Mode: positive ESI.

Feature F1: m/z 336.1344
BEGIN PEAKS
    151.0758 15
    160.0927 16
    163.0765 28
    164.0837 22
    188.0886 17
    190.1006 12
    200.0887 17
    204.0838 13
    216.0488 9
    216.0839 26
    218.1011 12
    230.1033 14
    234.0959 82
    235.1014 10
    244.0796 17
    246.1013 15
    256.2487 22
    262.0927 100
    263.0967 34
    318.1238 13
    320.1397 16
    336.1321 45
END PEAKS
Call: Mass differences fit H2O to 318.1238. Small ions: 151.0758 C9H11O2+. Eluted at 0.2 min.

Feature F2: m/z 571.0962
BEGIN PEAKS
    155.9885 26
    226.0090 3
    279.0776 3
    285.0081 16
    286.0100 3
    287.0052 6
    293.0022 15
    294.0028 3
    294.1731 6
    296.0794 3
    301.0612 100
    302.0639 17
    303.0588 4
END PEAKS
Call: No annotation. Eluted at 0.3 min.

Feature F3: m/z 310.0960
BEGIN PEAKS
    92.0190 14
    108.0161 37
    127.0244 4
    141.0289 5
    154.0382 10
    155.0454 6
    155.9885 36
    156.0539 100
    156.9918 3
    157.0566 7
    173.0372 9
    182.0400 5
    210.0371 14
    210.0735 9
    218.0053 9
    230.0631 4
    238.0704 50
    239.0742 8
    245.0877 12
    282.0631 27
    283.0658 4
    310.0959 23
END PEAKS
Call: Mass differences fit C2H4 to 282.0631. Small ions: 155.0454 C6H7N2O3+. Eluted at 0.3 min.

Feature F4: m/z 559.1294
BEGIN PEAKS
    80.9166 2
    223.0476 5
    225.0451 5
    226.0320 2 C13H8NOS+
    285.0024 3
    286.9927 4
    299.0452 4
    301.0482 5
    355.0642 3
    357.0607 5
    559.1296 100 C26H25ClN6NaO3S+ precursor
END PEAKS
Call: Ion formula probably C26H25ClN6NaO3S+. This scan alone may not settle the call. Confidence 0.73. Eluted at 4.9 min.
Chance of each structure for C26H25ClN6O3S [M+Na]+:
  N#CCCN(C1CCCC1)S(=O)(=O)c1ccc(Nc2ncc3c(n2)-c2ccc(Cl)cc2NC(=O)C3)cc1 (8%)
  [C-]#[N+]CCN(C1CCCC1)S(=O)(=O)c1ccc(Nc2ncc3c(n2)-c2ccc(Cl)cc2NC(=O)C3)cc1 (3%)
  other (89%)

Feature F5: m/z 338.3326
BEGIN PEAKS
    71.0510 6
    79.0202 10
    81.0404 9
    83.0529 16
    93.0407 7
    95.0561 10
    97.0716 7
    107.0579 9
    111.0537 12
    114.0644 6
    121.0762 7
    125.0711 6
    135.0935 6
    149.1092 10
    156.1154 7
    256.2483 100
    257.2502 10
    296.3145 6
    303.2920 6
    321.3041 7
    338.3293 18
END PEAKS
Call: Small ions: 125.0711 C6H9N2O+, 121.0762 C7H9N2+. Eluted at 7.0 min.

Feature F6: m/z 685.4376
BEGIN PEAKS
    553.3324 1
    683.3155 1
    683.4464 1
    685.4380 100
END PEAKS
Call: Ion formula probably C42H63NaO4P+. Another ion of the same compound would help confirm this. Eluted at 7.9 min.

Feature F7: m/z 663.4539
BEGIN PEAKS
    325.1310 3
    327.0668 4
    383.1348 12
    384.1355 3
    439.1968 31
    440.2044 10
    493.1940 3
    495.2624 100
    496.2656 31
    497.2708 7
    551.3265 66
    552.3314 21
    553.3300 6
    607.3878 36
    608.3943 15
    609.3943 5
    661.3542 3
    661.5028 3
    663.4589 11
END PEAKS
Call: Composition C42H64O4P+; not identified further. This scan alone may not settle the call. Eluted at 8.0 min.

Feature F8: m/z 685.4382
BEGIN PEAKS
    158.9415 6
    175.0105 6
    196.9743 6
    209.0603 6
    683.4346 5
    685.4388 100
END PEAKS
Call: Composition C42H63NaO4P+; not identified further. Another ion of the same compound would help confirm this. Eluted at 8.5 min.

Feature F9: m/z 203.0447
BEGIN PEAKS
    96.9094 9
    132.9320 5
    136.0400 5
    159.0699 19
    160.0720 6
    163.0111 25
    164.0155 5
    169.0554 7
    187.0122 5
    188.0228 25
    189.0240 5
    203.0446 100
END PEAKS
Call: Ion formula probably C6H8KN6+. Another ion of the same compound would help confirm this. Eluted at 9.3 min.

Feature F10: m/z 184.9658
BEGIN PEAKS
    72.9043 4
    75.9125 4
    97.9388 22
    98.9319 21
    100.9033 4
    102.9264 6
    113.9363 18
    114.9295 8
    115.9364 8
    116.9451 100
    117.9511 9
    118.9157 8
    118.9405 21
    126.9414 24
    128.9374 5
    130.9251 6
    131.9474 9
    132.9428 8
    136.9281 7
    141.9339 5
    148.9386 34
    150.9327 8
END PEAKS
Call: Reads as inorganic or metal-containing ion. Confidence 0.80. Eluted at 9.8 min.

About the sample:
Acquired on: impact HD
Sample: run type: pooled QC
Title: Moorena bouillonii extracts
Tags: Cyanobacterium, Moorena bouillonii
Accession: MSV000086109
